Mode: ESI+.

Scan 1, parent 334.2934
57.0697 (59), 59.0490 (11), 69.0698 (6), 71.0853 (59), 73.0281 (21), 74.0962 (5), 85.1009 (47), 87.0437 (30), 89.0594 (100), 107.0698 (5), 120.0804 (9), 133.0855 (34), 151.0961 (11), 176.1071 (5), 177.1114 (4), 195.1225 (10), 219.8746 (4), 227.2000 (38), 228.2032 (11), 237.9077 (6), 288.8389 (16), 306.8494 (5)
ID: Best ion formula, uncertain: C18H40NO4+. Retention time: 17.5 min.
Peak formulas, by exact mass: 57.0697 C4H9+; 59.0490 C3H7O+; 69.0698 C5H9+; 71.0853 C5H11+; 73.0281 C3H5O2+; 85.1009 C6H13+; 87.0437 C4H7O2+; 107.0698 C4H11O3+; 151.0961 C6H15O4+
Possible structures for C18H36O4 [M+NH4]+ (probability): 2-[2-(2-dodec-1-enoxyethoxy)ethoxy]ethanol, CCCCCCCCCCC=COCCOCCOCCO: 0.25; not listed: 0.75

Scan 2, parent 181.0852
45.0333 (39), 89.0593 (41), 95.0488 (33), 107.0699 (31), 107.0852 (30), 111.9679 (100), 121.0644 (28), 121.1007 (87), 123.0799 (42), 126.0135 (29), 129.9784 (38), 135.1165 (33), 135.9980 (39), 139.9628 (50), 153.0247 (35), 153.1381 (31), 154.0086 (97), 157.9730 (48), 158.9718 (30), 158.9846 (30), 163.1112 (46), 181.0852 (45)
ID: Likely formula C10H12O3 ([M+H]+, ion C10H13O3+). Retention time: 17.5 min.

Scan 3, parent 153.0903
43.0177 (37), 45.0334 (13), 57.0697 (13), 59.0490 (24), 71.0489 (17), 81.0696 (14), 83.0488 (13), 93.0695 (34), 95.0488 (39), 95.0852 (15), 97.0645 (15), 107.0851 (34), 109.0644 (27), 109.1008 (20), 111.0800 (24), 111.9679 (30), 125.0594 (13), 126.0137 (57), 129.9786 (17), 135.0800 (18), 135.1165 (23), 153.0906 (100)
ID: Likely formula C9H12O2 ([M+H]+, ion C9H13O2+). Retention time: 17.7 min.
Peak formulas, by exact mass: 43.0177 C2H3O+; 45.0334 C2H5O+; 57.0697 C4H9+ (C5H4O2 lost); 59.0490 C3H7O+ (C6H6O lost); 71.0489 C4H7O+ (C5H6O lost); 81.0696 C6H9+ (C3H4O2 lost); 83.0488 C5H7O+ (C4H6O lost); 93.0695 C7H9+ (C2H4O2 lost); 95.0488 C6H7O+ (C3H6O lost); 95.0852 C7H11+ (C2H2O2 lost); 97.0645 C6H9O+ (C3H4O lost); 107.0851 C8H11+ (CH2O2 lost); 109.0644 C7H9O+ (C2H4O lost); 109.1008 C8H13+ (CO2 lost); 111.0800 C7H11O+ (C2H2O lost); 125.0594 C7H9O2+ (C2H4 lost); 135.0800 C9H11O+ (H2O lost); 153.0906 C9H13O2+ (precursor)

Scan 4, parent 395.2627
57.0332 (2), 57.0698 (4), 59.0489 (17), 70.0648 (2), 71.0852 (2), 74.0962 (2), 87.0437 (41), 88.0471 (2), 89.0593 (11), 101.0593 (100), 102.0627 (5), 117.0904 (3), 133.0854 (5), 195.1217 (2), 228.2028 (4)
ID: Likely formula C19H38O8 ([M+H]+, ion C19H39O8+). Retention time: 17.7 min.
Peak formulas, by exact mass: 57.0698 C4H9+; 59.0489 C3H7O+; 87.0437 C4H7O2+; 89.0593 C4H9O2+; 101.0593 C5H9O2+; 133.0854 C6H13O3+

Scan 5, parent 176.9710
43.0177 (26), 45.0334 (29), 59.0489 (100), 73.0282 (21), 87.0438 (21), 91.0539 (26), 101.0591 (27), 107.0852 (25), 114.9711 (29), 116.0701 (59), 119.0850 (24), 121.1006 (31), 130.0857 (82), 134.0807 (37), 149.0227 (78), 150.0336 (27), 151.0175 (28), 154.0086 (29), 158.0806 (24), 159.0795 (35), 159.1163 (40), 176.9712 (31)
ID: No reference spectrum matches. Formula: undetermined. Retention time: 17.4 min.

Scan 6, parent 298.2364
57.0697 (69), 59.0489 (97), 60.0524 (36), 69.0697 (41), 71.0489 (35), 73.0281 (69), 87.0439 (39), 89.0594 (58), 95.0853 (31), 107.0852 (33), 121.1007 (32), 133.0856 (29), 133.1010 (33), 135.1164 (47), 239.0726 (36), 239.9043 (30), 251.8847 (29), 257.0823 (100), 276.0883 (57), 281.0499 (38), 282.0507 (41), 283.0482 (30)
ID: The ion is C17H32NO3+. Retention time: 17.5 min.
Peak formulas, by exact mass: 57.0697 C4H9+; 59.0489 C3H7O+; 69.0697 C5H9+; 71.0489 C4H7O+; 73.0281 C3H5O2+; 87.0439 C4H7O2+; 95.0853 C7H11+; 107.0852 C8H11+; 121.1007 C9H13+; 133.1010 C10H13+; 135.1164 C10H15+

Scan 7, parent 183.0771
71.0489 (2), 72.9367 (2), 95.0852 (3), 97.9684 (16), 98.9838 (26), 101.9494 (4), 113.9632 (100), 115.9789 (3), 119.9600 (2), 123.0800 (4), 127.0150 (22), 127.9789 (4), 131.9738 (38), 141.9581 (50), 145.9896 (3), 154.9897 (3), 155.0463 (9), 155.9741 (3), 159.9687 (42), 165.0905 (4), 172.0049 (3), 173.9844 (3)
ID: Best ion formula, uncertain: C6H16O4P+. Much of the strong signal is not assigned to this ion. Retention time: 17.4 min.

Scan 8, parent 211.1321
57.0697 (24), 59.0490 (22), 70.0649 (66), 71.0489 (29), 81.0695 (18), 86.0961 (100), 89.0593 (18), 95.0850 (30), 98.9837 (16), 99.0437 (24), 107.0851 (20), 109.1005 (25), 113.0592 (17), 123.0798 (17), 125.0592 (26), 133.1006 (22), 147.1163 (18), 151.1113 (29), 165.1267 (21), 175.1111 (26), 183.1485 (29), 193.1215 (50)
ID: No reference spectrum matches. Formula: undetermined. Mass differences fit H2O to 193.1215, 2 H2O to 175.1111, CH2O2 to 165.1267, C2H4O2 to 151.1113. Fragments with one fitting formula: 165.1267 C11H17O+, 151.1113 C10H15O+, 147.1163 C11H15+, 133.1006 C10H13+, 125.0592 C7H9O2+, 123.0798 C8H11O+, 113.0592 C6H9O2+, 109.1005 C8H13+, 107.0851 C8H11+, 99.0437 C5H7O2+, 95.0850 C7H11+, 89.0593 C4H9O2+, 86.0961 C5H12N+, 81.0695 C6H9+, 71.0489 C4H7O+, 59.0490 C3H7O+, 57.0697 C4H9+. Retention time: 17.6 min.

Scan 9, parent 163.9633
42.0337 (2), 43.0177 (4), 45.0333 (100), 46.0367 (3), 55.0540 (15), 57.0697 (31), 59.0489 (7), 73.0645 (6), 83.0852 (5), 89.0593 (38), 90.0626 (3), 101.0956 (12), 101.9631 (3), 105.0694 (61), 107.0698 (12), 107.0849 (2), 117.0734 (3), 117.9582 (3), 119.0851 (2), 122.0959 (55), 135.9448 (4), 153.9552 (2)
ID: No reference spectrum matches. Formula: undetermined. Retention time: 17.4 min.

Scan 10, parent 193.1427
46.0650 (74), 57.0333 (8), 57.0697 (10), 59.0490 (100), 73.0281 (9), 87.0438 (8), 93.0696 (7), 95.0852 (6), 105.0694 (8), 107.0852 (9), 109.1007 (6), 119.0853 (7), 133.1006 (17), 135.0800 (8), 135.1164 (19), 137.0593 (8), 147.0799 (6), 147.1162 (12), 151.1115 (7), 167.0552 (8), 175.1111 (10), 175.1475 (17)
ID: Likely formula C9H20O4 ([M+H]+, ion C9H21O4+). Retention time: 17.6 min.

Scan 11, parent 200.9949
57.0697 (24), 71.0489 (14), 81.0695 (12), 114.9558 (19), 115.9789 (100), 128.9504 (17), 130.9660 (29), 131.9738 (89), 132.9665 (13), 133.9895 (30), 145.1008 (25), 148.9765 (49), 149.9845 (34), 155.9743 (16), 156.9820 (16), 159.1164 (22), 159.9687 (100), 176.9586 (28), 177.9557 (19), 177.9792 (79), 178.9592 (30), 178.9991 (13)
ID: Likely inorganic or metal-containing ion. Retention time: 17.6 min.

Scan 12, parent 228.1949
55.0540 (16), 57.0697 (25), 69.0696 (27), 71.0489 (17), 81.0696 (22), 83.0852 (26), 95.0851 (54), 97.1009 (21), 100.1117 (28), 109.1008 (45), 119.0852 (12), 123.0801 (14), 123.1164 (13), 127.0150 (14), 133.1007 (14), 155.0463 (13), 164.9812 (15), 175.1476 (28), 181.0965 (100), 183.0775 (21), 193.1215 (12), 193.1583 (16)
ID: The ion is C13H26NO2+. Retention time: 17.6 min.
Peak formulas, by exact mass: 55.0540 C4H7+; 57.0697 C4H9+; 69.0696 C5H9+; 71.0489 C4H7O+; 81.0696 C6H9+; 83.0852 C6H11+; 95.0851 C7H11+; 97.1009 C7H13+; 109.1008 C8H13+; 119.0852 C9H11+; 123.0801 C8H11O+; 123.1164 C9H15+; 133.1007 C10H13+ (C3H13NO2 lost); 175.1476 C13H19+ (2 H2O + NH3 lost); 193.1583 C13H21O+ (H2O + NH3 lost)

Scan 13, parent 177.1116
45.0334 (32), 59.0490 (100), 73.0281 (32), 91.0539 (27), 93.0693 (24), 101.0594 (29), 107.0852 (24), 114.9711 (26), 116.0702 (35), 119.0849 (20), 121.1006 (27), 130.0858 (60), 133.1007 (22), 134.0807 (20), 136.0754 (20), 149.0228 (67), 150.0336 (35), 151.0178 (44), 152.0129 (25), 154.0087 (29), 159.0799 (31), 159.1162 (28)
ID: Likely formula C8H16O4 ([M+H]+, ion C8H17O4+). Retention time: 17.5 min.

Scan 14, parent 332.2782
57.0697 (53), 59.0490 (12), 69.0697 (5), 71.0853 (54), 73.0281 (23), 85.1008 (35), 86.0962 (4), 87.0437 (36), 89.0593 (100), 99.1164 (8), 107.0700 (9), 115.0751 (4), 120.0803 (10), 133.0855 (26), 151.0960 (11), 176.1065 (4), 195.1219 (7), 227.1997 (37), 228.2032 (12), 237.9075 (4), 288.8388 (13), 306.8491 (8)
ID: Best ion formula, uncertain: C18H38NO4+. This ion alone may not settle the call. Retention time: 17.5 min.
Peak formulas, by exact mass: 57.0697 C4H9+; 59.0490 C3H7O+; 69.0697 C5H9+; 71.0853 C5H11+; 73.0281 C3H5O2+; 85.1008 C6H13+; 87.0437 C4H7O2+; 99.1164 C7H15+; 107.0700 C4H11O3+; 115.0751 C6H11O2+; 120.0803 C8H10N+; 151.0960 C6H15O4+; 227.1997 C14H27O2+

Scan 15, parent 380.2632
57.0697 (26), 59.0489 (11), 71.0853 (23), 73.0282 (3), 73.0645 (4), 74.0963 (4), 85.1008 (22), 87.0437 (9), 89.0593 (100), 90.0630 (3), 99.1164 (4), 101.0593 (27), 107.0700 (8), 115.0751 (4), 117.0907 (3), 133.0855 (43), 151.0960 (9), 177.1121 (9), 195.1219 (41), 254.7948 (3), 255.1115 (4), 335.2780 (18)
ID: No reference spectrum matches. Candidate ion formulas, none certain: C18H38NO7+, score 0.55. If right, neutral C18H34O7, [M+NH4]+. Assuming C18H38NO7+: fragment formulas: 195.1219 C8H19O5+, 177.1121 C8H17O4+, 151.0960 C6H15O4+, 133.0855 C6H13O3+, 115.0751 C6H11O2+, 107.0700 C4H11O3+, 101.0593 C5H9O2+, 89.0593 C4H9O2+, 87.0437 C4H7O2+, 85.1008 C6H13+, 71.0853 C5H11+, 59.0489 C3H7O+, 57.0697 C4H9+. Retention time: 17.6 min.

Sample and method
Sample origin: Archangium primigenium
MS platform: Orbitrap Fusion
Sample: method: Orbitrap Fusion
Title: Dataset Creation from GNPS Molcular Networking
